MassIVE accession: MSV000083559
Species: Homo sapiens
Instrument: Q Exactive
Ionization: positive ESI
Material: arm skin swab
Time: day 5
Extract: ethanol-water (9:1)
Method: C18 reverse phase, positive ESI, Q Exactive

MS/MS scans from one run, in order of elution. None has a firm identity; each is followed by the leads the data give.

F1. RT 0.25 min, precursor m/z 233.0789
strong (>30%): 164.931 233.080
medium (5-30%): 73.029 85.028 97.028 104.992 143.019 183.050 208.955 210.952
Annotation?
Tentative composition C11H14NaO4+. A better scan would help confirm this.

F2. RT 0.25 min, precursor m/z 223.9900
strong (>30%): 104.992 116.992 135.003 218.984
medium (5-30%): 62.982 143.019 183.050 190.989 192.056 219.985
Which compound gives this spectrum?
Reads as inorganic or metal-containing ion. A better scan would help confirm this.

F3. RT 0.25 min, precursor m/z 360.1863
strong (>30%): 85.029 [C4H5O2+] 127.039 [C6H7O3+] 145.050 [C6H9O4+]
medium (5-30%): 69.034 [C4H5O+] 90.977 97.029 [C5H5O2+] 163.060 [C6H11O5+] 202.978 240.955 243.002
Identity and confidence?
C13H30NO10+; most likely C13H26O10 as [M+NH4]+. No structure assigned. A better scan would help confirm this.

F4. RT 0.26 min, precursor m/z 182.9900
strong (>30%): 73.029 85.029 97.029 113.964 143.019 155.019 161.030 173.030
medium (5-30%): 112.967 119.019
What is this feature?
Reads as inorganic or metal-containing ion. A better scan would help confirm this.

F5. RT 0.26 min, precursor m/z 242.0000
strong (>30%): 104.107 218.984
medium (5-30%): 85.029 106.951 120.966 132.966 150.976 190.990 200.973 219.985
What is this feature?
Reads as inorganic or metal-containing ion. A better scan would help confirm this.

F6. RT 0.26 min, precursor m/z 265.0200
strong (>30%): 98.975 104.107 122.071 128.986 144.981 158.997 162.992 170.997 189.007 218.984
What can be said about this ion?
No confident match or formula.

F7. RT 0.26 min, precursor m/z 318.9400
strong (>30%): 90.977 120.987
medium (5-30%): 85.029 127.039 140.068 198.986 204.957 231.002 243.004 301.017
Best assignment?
Reads as inorganic or metal-containing ion. A better scan would help confirm this.

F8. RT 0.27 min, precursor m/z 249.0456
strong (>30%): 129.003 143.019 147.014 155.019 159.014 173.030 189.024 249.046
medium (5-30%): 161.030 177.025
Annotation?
Precursor loses C2H4O2 to 189.024.
